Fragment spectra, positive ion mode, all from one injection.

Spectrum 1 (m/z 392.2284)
374.306 31
357.279 25
215.180 4 C16H23+ (C2H11NO8 lost)
215.128 6 C11H19O4+ (C7H15NO4 lost)
161.133 4 C12H17+
149.133 4 C11H17+
149.024 7 C8H5O3+
147.117 5 C11H15+
135.117 5 C10H15+
113.060 7 C6H9O2+
109.101 4 C8H13+
107.086 4 C8H11+
99.081 4 C6H11O+
99.044 100 C5H7O2+
95.086 5 C7H11+
81.070 8 C6H9+
Result: Tentative composition C18H34NO8+. Estimated probability 0.61. Eluted at 8.1 min.

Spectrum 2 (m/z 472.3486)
455.322 9 C22H47O9+ (NH3 lost)
217.180 7 C12H25O3+
177.112 14 C8H17O4+
173.154 13 C10H21O2+
133.086 46 C6H13O3+
129.127 7 C8H17O+
117.091 6 C6H13O2+
89.060 100 C4H9O2+
87.044 4 C4H7O2+
85.101 39 C6H13+
Result: Tentatively CCCCCCOCCOCCOCCOCCOCCOCCOCCOCCO (C22H46O9, [M+NH4]+). Likely class: Organooxygen compounds. Estimated probability 0.59. Eluted at 8.1 min.
Structure candidates for C22H46O9 [M+NH4]+, most likely first: CCCCCCOCCOCCOCCOCCOCCOCCOCCOCCO: 59%; CCC(C)CCOCCOCCOCCOCCOCCOCCOCCOCCO: 8%; other: 33%

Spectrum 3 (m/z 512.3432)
189.112 4 C9H17O4+
131.070 100 C6H11O3+
117.091 5 C6H13O2+
115.076 10 C6H11O2+
103.075 13 C5H11O2+
Result: Tentative composition C24H50NO10+. Estimated probability 0.59. Eluted at 8.1 min.

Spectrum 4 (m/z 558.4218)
233.175 16 C12H25O4+
175.133 45 C9H19O3+
117.091 100 C6H13O2+
115.076 22 C6H11O2+
101.096 7 C6H13O+
99.081 6 C6H11O+
Result: Tentatively PPG (9), CC(O)COC(C)COC(C)COC(C)COC(C)COC(C)COC(C)COC(C)COC(C)CO (C27H56O10, [M+NH4]+). Likely class: Organooxygen compounds. Estimated probability 0.67. Eluted at 8.2 min.
Structure candidates for C27H56O10 [M+NH4]+, most likely first: PPG (9), CC(O)COC(C)COC(C)COC(C)COC(C)COC(C)COC(C)COC(C)COC(C)CO: 67%; other: 33%

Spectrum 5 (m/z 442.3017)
425.273 6
293.212 5 C18H29O3+ (C2H15NO6 lost)
235.118 4 C10H19O6+
217.180 8 C12H25O3+
177.113 7 C8H17O4+
173.154 17 C10H21O2+
147.102 9 C7H15O3+
147.065 10 C6H11O4+
133.086 20 C6H13O3+
131.070 6 C6H11O3+
129.128 10 C8H17O+
117.091 10 C6H13O2+
117.055 5 C5H9O3+
115.112 4 C7H15O+
103.075 29 C5H11O2+
103.039 100 C4H7O3+
89.060 60 C4H9O2+
87.044 16 C4H7O2+
85.101 43 C6H13+
Result: Tentatively CCCCCCOCCOCCOCCOCCOCCOCCOCC(=O)O (C20H40O9, [M+NH4]+). Likely class: Carboxylic acids and derivatives. Estimated probability 0.57. Eluted at 8.2 min.
Structure candidates for C20H40O9 [M+NH4]+, most likely first: CCCCCCOCCOCCOCCOCCOCCOCCOCC(=O)O: 57%; other: 43%

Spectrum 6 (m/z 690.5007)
365.254 7 C18H37O7+
307.212 10 C15H31O6+
249.170 21 C12H25O5+
233.175 4 C12H25O4+
231.159 9 C12H23O4+
191.128 56 C9H19O4+
175.133 22 C9H19O3+
173.117 62 C9H17O3+
161.117 5 C8H17O3+
145.086 4 C7H13O3+
133.086 100 C6H13O3+
131.071 17 C6H11O3+
117.091 68 C6H13O2+
117.055 9 C5H9O3+
115.076 81 C6H11O2+
113.060 36 C6H9O2+
103.076 19 C5H11O2+
103.039 10 C4H7O3+
101.096 5 C6H13O+
101.060 11 C5H9O2+
99.081 30 C6H11O+
97.065 21 C6H9O+
91.039 9 C3H7O3+
89.060 11 C4H9O2+
87.044 11 C4H7O2+
85.065 4 C5H9O+
81.070 5 C6H9+
75.044 56 C3H7O2+
Result: Likely formula C33H68O13 ([M+NH4]+, ion C33H72NO13+). Estimated probability 0.84. Eluted at 8.2 min.

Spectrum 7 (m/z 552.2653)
363.166 6 C16H27O9+ (C8H15NO4 lost)
345.155 10 C16H25O8+
277.129 10 C12H21O7+
259.118 24 C12H19O6+
241.107 11 C12H17O5+
191.092 11 C8H15O5+
173.081 21 C8H13O4+
155.071 100 C8H11O3+
138.995 4
121.065 8 C8H9O+
105.055 7 C4H9O3+
87.044 35 C4H7O2+
Result: Likely CC(O)CC(=O)OC(C)CC(=O)OC(C)CC(=O)OC(C)CC(=O)OC(C)CC(=O)OC(C)CC(=O)O (C24H38O13, [M+NH4]+). Likely class: Carboxylic acids and derivatives. Estimated probability 0.75. Eluted at 8.1 min.
Structure candidates for C24H38O13 [M+NH4]+, most likely first: CC(O)CC(=O)OC(C)CC(=O)OC(C)CC(=O)OC(C)CC(=O)OC(C)CC(=O)OC(C)CC(=O)O: 75%; other: 25%

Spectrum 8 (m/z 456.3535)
439.328 5 C22H47O8+ (NH3 lost)
233.175 13 C12H25O4+
175.133 40 C9H19O3+
171.102 13 C9H15O3+
145.086 4 C7H13O3+
133.086 6 C6H13O3+
132.102 9
131.107 6 C7H15O2+
131.070 12 C6H11O3+
121.101 5 C9H13+
117.091 100 C6H13O2+
117.055 43 C5H9O3+
115.076 23 C6H11O2+
113.096 6 C7H13O+
107.086 5 C8H11+
101.096 5 C6H13O+
99.081 6 C6H11O+
95.086 7 C7H11+
93.070 4 C7H9+
89.060 10 C4H9O2+
83.086 6 C6H11+
81.070 12 C6H9+
Result: Likely formula C22H46O8 ([M+NH4]+, ion C22H50NO8+). Estimated probability 0.82. Eluted at 8.2 min.

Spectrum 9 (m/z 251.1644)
251.165 99 precursor
233.190 64
233.154 100 C15H21O2+ (H2O lost)
233.118 39
205.159 55 C14H21O+ (CH2O2 lost)
205.122 38 C13H17O2+ (C2H6O lost)
191.143 68 C13H19O+ (C2H4O2 lost)
191.107 35 C12H15O2+ (C3H8O lost)
187.148 52 C14H19+ (CH2O2 + H2O lost)
177.128 54 C12H17O+ (C3H6O2 lost)
177.091 31 C11H13O2+ (C4H10O lost)
173.133 53 C13H17+ (C2H6O3 lost)
163.112 35 C11H15O+ (C4H8O2 lost)
159.117 53 C12H15+ (C3H8O3 lost)
149.096 37 C10H13O+ (C5H10O2 lost)
147.117 45 C11H15+ (C4H8O3 lost)
145.101 52 C11H13+ (C4H10O3 lost)
135.081 33 C9H11O+ (C6H12O2 lost)
133.101 41 C10H13+ (C5H10O3 lost)
131.086 37 C10H11+ (C5H12O3 lost)
121.101 47 C9H13+ (C6H10O3 lost)
119.086 41 C9H11+ (C6H12O3 lost)
109.101 39 C8H13+ (C7H10O3 lost)
107.086 53 C8H11+ (C7H12O3 lost)
105.070 36 C8H9+ (C7H14O3 lost)
95.086 51 C7H11+ (C8H12O3 lost)
93.070 37 C7H9+ (C8H14O3 lost)
81.070 50 C6H9+ (C9H14O3 lost)
Result: Likely formula C15H22O3 ([M+H]+, ion C15H23O3+). Estimated probability 0.87. Eluted at 8.3 min.

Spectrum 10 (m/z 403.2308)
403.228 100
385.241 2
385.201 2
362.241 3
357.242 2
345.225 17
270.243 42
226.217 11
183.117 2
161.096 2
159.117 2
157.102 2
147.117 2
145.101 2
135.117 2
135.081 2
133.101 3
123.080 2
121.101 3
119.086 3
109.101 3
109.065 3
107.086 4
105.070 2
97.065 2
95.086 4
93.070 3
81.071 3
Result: By mass alone: 159.117 C12H15+, 145.101 C11H13+, 135.117 C10H15+, 135.081 C9H11O+, 133.101 C10H13+, 123.080 C8H11O+, 121.101 C9H13+, 119.086 C9H11+, 109.101 C8H13+, 109.065 C7H9O+, 107.086 C8H11+, 105.070 C8H9+, 97.065 C6H9O+, 95.086 C7H11+, 93.070 C7H9+. Eluted at 8.2 min.

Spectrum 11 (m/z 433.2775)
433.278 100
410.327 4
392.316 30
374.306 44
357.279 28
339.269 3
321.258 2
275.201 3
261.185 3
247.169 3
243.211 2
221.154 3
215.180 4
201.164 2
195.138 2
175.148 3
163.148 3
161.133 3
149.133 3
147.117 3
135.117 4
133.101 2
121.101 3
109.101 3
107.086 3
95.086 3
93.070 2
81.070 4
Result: Composition C20H42NaO8+; not identified further. This ion alone may not settle the call. Eluted at 8.0 min.

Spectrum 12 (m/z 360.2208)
360.219 7 precursor
235.206 8 C16H27O+ (C2H7NO3S lost)
217.195 8 C16H25+ (C2H9NO4S lost)
135.117 5 C10H15+
133.101 6 C10H13+
126.022 100 C2H8NO3S+
123.117 4 C9H15+
121.101 5 C9H13+
119.086 4 C9H11+
109.101 7 C8H13+
108.011 4 C2H6NO2S+
95.086 14 C7H11+
93.070 4 C7H9+
81.070 13 C6H9+
Result: A weak lead: FA 16:2 amide of taurine, C18H33NO4S, [M+H]+. Estimated probability 0.64. Eluted at 8.2 min.

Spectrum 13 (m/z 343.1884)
311.197 15
293.175 9
261.149 10
243.135 7 C9H24O5P+ (C5H8O2 lost)
243.100 90 C8H20O6P+ (C6H12O lost)
215.144 11
199.073 30 C6H16O5P+ (C8H16O2 lost)
197.133 8
187.037 11 C4H12O6P+ (C10H20O lost)
149.096 8 C10H13O+ (C4H19O6P lost)
145.101 6 C11H13+ (C3H19O7P lost)
143.011 87 C2H8O5P+
139.076 29 C8H11O2+
129.055 6 C6H9O3+
125.000 35 C2H6O4P+
121.101 13 C9H13+
119.086 6 C9H11+
111.081 24 C7H11O+
109.101 8 C8H13+
107.086 8 C8H11+
101.096 60 C6H13O+
101.060 7 C5H9O2+
98.984 100 H4O4P+
95.086 11 C7H11+
93.070 8 C7H9+
89.060 13 C4H9O2+
83.086 49 C6H11+
81.070 10 C6H9+
Result: Tentatively bis(2-butoxyethyl) 2-hydroxyethyl phosphate, CCCCOCCOP(=O)(OCCO)OCCOCCCC (C14H31O7P, [M+H]+). Likely class: Organic phosphoric acids and derivatives. Estimated probability 0.59. Eluted at 8.1 min.
Structure candidates for C14H31O7P [M+H]+, most likely first: bis(2-butoxyethyl) 2-hydroxyethyl phosphate, CCCCOCCOP(=O)(OCCO)OCCOCCCC: 59%; CCCCOCCOCCOP(=O)(O)OCCOCCCC (in silico): 5%; other: 36%

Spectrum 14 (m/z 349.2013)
349.202 63 precursor
331.191 33 C20H27O4+ (H2O lost)
313.180 21 C20H25O3+ (2 H2O lost)
303.196 20 C19H27O3+ (CH2O2 lost)
285.185 35 C19H25O2+ (CH2O2 + H2O lost)
271.170 14 C18H23O2+ (C2H6O3 lost)
240.074 100
239.071 23
212.079 35
211.076 13
197.133 13 C15H17+ (C5H12O5 lost)
159.117 14 C12H15+ (C8H14O5 lost)
157.122 37 C9H17O2+ (C11H12O3 lost)
157.102 14 C12H13+ (C8H16O5 lost)
151.075 13 C9H11O2+ (C11H18O3 lost)
145.101 17 C11H13+
135.081 13 C9H11O+
133.101 17 C10H13+
121.101 17 C9H13+
119.086 19 C9H11+
115.076 27 C6H11O2+
109.101 18 C8H13+
107.086 18 C8H11+
105.070 17 C8H9+
99.081 21 C6H11O+
95.086 21 C7H11+
93.070 18 C7H9+
81.070 29 C6H9+
Result: Composition C20H29O5+; not identified further. Estimated probability 1.00. Eluted at 8.2 min.

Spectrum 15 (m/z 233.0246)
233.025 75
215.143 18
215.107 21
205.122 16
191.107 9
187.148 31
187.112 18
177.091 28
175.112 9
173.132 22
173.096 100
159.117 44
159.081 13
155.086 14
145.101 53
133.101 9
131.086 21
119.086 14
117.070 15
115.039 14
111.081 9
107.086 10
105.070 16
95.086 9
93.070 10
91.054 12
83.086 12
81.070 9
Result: By mass alone: 115.039 C5H7O3+, 81.070 C6H9+. Eluted at 8.1 min.

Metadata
Source given for the study: environmental samples
Instrument: Q Exactive
Study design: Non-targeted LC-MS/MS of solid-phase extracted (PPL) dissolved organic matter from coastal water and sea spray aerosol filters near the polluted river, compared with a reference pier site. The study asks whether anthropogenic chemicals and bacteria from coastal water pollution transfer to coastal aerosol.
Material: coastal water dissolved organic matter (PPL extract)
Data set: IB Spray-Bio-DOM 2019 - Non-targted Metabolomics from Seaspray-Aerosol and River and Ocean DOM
